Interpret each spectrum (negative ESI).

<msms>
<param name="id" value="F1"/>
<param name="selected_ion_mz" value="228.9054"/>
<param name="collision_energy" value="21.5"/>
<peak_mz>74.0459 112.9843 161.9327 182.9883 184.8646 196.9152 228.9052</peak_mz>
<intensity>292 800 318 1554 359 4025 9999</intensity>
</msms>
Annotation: Reads as inorganic or metal-containing ion. Estimated probability 0.80. It comes off at 25.7 min.

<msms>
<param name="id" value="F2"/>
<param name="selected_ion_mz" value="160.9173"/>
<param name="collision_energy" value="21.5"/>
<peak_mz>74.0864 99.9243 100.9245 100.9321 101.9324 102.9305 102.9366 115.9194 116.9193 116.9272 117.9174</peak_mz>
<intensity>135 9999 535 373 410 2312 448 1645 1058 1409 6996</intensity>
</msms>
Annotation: Reads as inorganic or metal-containing ion. Estimated probability 0.80. The spectrum may be mixed. It comes off at 25.7 min.

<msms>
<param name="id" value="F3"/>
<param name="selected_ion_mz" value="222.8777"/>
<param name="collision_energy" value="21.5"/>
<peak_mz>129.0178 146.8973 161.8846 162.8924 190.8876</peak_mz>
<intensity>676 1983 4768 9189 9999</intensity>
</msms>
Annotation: Reads as inorganic or metal-containing ion. Estimated probability 0.80. It comes off at 25.7 min.

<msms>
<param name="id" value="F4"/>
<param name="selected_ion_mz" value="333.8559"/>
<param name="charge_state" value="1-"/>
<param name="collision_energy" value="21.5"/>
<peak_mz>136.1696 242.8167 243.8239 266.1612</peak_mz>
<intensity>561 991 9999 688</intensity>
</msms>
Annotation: Reads as inorganic or metal-containing ion. This scan alone may not settle the call. Estimated probability 0.78. It comes off at 25.7 min.

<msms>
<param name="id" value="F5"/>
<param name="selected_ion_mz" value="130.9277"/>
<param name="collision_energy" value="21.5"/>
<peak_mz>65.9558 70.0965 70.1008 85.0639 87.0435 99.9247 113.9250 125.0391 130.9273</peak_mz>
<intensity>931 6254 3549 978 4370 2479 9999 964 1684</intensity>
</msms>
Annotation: Reads as inorganic or metal-containing ion. Estimated probability 0.80. The spectrum may be mixed. It comes off at 25.7 min.

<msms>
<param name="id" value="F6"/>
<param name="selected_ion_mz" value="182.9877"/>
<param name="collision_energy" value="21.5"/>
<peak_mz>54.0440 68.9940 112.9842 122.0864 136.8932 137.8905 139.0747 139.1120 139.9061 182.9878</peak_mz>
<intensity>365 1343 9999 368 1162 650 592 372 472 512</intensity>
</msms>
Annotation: Reads as inorganic or metal-containing ion. Estimated probability 0.80. It comes off at 25.7 min.

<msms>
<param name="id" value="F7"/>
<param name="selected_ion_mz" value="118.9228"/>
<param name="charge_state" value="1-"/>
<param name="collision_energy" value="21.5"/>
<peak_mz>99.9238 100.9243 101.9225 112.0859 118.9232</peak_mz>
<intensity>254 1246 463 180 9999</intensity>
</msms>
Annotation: Reads as inorganic or metal-containing ion. Estimated probability 0.80. The spectrum may be mixed. It comes off at 25.7 min.

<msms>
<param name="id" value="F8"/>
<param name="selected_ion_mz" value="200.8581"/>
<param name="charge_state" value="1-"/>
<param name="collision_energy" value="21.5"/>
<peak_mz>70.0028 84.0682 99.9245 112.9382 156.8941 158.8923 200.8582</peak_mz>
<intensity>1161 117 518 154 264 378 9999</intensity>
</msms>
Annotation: Reads as inorganic or metal-containing ion. Estimated probability 0.65. It comes off at 25.7 min.

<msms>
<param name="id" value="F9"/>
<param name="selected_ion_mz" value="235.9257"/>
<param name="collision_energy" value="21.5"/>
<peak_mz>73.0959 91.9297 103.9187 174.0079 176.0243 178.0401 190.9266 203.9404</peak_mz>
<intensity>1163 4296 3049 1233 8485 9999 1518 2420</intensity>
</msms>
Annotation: Reads as inorganic or metal-containing ion. This scan alone may not settle the call. Estimated probability 0.78. It comes off at 25.7 min.

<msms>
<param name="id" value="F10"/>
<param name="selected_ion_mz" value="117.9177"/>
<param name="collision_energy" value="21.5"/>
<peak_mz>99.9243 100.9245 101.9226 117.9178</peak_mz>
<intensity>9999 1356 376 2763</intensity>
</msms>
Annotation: Reads as inorganic or metal-containing ion. This scan alone may not settle the call. Estimated probability 0.78. The spectrum may be mixed. It comes off at 25.7 min.

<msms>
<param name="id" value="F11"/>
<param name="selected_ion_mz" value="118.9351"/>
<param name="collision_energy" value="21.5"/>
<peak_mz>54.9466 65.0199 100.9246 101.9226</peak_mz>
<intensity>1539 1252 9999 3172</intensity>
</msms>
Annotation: Reads as inorganic or metal-containing ion. Estimated probability 0.65. The spectrum may be mixed. It comes off at 25.7 min.

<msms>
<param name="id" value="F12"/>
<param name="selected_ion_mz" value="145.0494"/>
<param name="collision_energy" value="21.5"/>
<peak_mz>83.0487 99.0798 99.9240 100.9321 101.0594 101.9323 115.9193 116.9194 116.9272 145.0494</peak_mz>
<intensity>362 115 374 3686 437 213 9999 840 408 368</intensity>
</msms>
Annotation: Reads as inorganic or metal-containing ion. Estimated probability 0.80. The spectrum may be mixed. It comes off at 25.7 min.

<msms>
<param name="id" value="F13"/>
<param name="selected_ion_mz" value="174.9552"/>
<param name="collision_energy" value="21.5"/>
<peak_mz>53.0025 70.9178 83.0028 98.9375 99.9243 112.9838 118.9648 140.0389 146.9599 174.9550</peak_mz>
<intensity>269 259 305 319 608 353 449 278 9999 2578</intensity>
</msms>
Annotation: Reads as inorganic or metal-containing ion. Estimated probability 0.80. It comes off at 25.7 min.

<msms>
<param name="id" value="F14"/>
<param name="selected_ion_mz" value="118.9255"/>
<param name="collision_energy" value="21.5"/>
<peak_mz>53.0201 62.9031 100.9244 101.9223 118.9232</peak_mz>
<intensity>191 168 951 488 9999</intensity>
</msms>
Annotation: Reads as inorganic or metal-containing ion. Estimated probability 0.80. The spectrum may be mixed. It comes off at 25.7 min.

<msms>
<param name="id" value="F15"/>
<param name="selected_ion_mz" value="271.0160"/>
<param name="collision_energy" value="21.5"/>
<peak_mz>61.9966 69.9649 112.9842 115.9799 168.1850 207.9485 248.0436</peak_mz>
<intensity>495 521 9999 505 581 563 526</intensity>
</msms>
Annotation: Reads as inorganic or metal-containing ion. Estimated probability 0.65. It comes off at 25.7 min.

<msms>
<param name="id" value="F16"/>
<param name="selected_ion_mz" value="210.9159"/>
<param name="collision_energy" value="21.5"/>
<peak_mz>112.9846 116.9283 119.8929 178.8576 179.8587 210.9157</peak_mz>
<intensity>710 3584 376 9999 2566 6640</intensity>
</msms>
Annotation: Reads as inorganic or metal-containing ion. Estimated probability 0.80. It comes off at 25.7 min.

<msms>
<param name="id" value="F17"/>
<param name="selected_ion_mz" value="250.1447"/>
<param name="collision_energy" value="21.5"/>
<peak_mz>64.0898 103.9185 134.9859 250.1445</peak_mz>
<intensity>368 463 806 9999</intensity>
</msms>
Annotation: Reads as inorganic or metal-containing ion. This scan alone may not settle the call. Estimated probability 0.78. It comes off at 25.7 min.

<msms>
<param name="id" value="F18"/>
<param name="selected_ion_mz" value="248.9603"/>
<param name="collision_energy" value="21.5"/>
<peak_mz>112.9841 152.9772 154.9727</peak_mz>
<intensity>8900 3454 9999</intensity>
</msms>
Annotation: Reads as inorganic or metal-containing ion. Estimated probability 0.80. It comes off at 25.7 min.

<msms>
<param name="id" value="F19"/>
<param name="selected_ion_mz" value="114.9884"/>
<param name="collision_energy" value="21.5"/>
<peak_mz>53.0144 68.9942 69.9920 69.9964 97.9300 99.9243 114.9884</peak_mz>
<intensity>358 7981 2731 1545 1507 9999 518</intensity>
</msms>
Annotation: Reads as inorganic or metal-containing ion. This scan alone may not settle the call. Estimated probability 0.75. The spectrum may be mixed. It comes off at 25.7 min.

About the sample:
Source: Solanum lycopersicum
MS platform: Thermo Q Exactive Plus Orbitrap
Treatment: hypoxia (48 h waterlogging)
Material: roots
Method: C30 reversed phase, negative mode
Extract: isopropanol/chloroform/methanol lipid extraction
Strain: Moneymaker
This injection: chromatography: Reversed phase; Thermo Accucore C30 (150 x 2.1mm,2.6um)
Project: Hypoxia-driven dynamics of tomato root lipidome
